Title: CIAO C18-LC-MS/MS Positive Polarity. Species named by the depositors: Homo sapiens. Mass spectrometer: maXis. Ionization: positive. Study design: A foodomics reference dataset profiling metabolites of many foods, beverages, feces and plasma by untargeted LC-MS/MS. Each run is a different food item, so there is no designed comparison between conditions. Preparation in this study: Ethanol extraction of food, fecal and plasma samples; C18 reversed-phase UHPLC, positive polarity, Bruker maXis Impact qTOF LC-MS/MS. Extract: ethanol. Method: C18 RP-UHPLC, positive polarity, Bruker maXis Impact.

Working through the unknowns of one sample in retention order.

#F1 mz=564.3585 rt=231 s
89.0588 70 C4H9O2+
90.0630 16
133.0841 100 C6H13O3+
134.0848 15
177.1119 32 C8H17O4+
189.0446 13
199.0575 15 C9H11O5+
223.0892 18
229.0346 13
251.1236 25 C14H19O4+
267.1277 23
279.1211 34 C15H19O5+
281.1329 17
293.1368 26 C16H21O5+
295.1094 27
305.1372 14 C17H21O5+
307.1443 24
319.1232 15 C10H23O11+
319.2251 13
323.1108 17
323.1531 14
547.3302 17 C24H51O13+ loss of NH3
-> Ion formula probably C24H54NO13+.

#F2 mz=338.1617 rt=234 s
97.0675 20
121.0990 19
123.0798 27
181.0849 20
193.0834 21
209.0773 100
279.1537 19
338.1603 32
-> Tentative formulas, best first: C14H28NO6S+, score 0.18.

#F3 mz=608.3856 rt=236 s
89.0586 47 C4H9O2+ (*CCOCCO)
121.1004 9 C9H13+
123.0406 12
133.0857 100 C6H13O3+ (*CCOCCOCCO)
177.1100 60 C8H17O4+ (*CCOCCOCCOCCO)
179.0683 19 C10H11O3+
213.0382 9 C9H9O6+
221.1352 15 C10H21O5+ (*CCOCCOCCOCCOCCO)
249.1074 9
271.1154 11 C13H19O6+
277.1010 9
279.1176 12
306.2177 9 C22H28N+
323.1511 12
337.1591 18
345.1492 13
349.1980 13
591.3582 24 C26H55O14+ loss of NH3
592.3640 16
-> [M+NH4]+ of C26H54O14, probably HO-PEG13-OH, OCCOCCOCCOCCOCCOCCOCCOCCOCCOCCOCCOCCOCCO.
Chance of each structure for C26H54O14 [M+NH4]+: HO-PEG13-OH, OCCOCCOCCOCCOCCOCCOCCOCCOCCOCCOCCOCCOCCO: 0.74; none of these: 0.26

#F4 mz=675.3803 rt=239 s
83.0497 4
87.0470 4
89.0595 30 C4H9O2+
99.0431 6 C5H7O2+
111.0428 10 C6H7O2+
123.0420 7
133.0853 43 C6H13O3+
137.0587 12
155.0693 18 C8H11O3+
173.0810 7
175.0967 4
177.1124 10
181.0823 6
209.0765 10
211.0892 4
255.1197 5
261.1293 5 C12H21O6+
283.1132 5 C14H19O6+
287.1483 6 C14H23O6+
329.1572 9 C16H25O7+
337.1671 5
339.1383 4
341.1580 11 C17H25O7+
357.1491 11 C17H25O8+
367.1757 4
371.1708 5
393.2116 4
673.3404 100
-> Ion formula probably C30H59O16+. A better scan would help confirm this.
Chance of each structure for C30H58O16 [M+H]+: O=C(O)CCCCC(=O)OCCOCCOCCOCCOCCOCCOCCOCCOCCOCCOCCOCCO: 0.11; COC(=O)CCOCCOCCOCCOCCOCCOCCOCCOCCOCCOCCOCCOCCC(=O)OC: 0.03; none of these: 0.86

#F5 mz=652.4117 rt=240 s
87.0467 10
89.0598 62 C4H9O2+ (*CCOCCO)
90.0632 12
123.0391 13
133.0843 100 C6H13O3+ (*CCOCCOCCO)
175.1042 9
177.1109 63 C8H17O4+ (*CCOCCOCCOCCO)
183.0634 9 C9H11O4+
209.0758 26
221.1375 11 C10H21O5+ (*CCOCCOCCOCCOCCO)
223.0913 9
253.1029 13 C13H17O5+
265.1622 17 C12H25O6+ (*CCOCCOCCOCCOCCOCCO)
283.1116 15 C21H15O+
329.1559 19 C16H25O7+
341.1532 11
342.1611 9
345.1573 14
365.1627 10
635.3802 22 C28H59O15+ loss of NH3
-> [M+NH4]+ of C28H58O15, probably HO-PEG14-OH, OCCOCCOCCOCCOCCOCCOCCOCCOCCOCCOCCOCCOCCOCCO.
Chance of each structure for C28H58O15 [M+NH4]+: HO-PEG14-OH, OCCOCCOCCOCCOCCOCCOCCOCCOCCOCCOCCOCCOCCOCCO: 0.80; none of these: 0.20

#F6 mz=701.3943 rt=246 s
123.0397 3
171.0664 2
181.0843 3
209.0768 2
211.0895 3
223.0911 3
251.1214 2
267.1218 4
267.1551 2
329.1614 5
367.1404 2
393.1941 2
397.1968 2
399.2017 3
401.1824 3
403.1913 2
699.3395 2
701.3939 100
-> Ion formula probably C30H62NaO16+. Another ion of the same compound would help confirm this.

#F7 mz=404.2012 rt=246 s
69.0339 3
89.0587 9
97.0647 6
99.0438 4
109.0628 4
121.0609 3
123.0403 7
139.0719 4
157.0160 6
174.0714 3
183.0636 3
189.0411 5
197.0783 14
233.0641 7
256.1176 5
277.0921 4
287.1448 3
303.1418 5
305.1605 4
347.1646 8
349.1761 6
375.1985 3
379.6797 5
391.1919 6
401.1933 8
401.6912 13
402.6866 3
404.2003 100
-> Small ions: 89.0587 C4H9O2+, 69.0339 C4H5O+. Commonly read as 89.0587 (polyethylene glycol unit), though other structures fit.

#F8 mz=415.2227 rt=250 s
69.0333 20 C4H5O+
87.0448 38
89.0587 70
99.0421 99 C5H7O2+
111.0424 23 C6H7O2+
113.0561 26
123.0392 35
123.0824 24
133.0848 65
137.0542 20
139.0087 30
181.0833 60
183.0609 37
197.0753 25
209.0770 56
223.0890 29
255.1187 52
261.1319 28
267.1193 25
283.1145 27
287.1460 25
303.1362 20 C21H19O2+
331.1703 25
347.1680 40
349.1817 75
375.1982 41
391.1927 100
393.2072 39
-> Ion formula probably C23H31N2O5+. Another ion of the same compound would help confirm this.

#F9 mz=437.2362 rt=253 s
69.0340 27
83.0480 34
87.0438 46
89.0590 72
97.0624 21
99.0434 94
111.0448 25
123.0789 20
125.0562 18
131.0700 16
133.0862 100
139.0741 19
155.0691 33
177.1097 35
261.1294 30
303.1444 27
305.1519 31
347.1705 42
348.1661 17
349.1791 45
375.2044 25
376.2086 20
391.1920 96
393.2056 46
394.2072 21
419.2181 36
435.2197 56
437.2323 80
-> Neutral losses: C2H6O to 391.1920. Small ions: 89.0590 C4H9O2+, 87.0438 C4H7O2+, 69.0340 C4H5O+. Commonly read as 89.0590 (polyethylene glycol unit), though other structures fit.

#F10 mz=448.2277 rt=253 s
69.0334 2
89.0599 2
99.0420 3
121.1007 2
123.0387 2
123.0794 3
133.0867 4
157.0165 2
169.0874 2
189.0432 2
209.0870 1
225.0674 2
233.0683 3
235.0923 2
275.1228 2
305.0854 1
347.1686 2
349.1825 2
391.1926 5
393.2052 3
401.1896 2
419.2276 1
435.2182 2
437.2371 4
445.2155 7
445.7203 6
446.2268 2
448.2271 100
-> Small ions: 121.1007 C9H13+, 89.0599 C4H9O2+. Commonly read as 89.0599 (polyethylene glycol unit), though other structures fit.

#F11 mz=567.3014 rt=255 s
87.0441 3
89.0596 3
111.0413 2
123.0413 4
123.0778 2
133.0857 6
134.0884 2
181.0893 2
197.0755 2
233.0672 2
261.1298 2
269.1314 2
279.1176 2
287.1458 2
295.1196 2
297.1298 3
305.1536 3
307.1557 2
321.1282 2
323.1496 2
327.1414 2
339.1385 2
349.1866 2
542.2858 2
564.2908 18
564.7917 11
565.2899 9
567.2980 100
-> Ion formula probably C24H48NaO13+. Another ion of the same compound would help confirm this.

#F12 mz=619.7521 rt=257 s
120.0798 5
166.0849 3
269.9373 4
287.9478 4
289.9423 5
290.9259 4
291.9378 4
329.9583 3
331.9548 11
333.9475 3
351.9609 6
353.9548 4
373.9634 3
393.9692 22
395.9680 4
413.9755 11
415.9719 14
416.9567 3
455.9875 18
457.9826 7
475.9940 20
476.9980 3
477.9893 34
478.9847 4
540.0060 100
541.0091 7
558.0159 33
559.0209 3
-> Likely inorganic or metal-containing ion.

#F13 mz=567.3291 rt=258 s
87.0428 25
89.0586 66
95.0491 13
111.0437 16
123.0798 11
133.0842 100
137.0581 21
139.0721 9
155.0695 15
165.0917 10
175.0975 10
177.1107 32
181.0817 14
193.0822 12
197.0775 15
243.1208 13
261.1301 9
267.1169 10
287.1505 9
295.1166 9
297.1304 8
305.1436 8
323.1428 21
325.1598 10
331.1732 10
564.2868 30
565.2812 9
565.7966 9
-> Small ions: 95.0491 C6H7O+, 89.0586 C4H9O2+, 87.0428 C4H7O2+. Commonly read as 89.0586 (polyethylene glycol unit), though other structures fit. Tentative formulas, best first: C32H48NaO7+, score 0.12.

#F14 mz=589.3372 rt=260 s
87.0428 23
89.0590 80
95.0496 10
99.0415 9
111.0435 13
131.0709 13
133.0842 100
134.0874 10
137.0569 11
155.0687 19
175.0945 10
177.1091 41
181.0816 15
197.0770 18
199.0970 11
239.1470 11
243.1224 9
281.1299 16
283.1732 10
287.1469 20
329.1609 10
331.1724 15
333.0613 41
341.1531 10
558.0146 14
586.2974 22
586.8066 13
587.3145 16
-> Small ions: 95.0496 C6H7O+, 89.0590 C4H9O2+, 87.0428 C4H7O2+. Commonly read as 89.0590 (polyethylene glycol unit), though other structures fit.

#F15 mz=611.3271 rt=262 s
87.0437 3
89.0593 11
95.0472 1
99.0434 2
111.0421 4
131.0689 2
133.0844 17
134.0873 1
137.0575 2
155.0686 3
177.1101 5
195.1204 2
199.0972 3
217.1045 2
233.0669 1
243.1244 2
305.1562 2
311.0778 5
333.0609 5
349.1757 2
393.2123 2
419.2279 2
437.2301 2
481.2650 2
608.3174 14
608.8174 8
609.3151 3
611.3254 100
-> Small ions: 89.0593 C4H9O2+, 87.0437 C4H7O2+. Commonly read as 89.0593 (polyethylene glycol unit), though other structures fit.
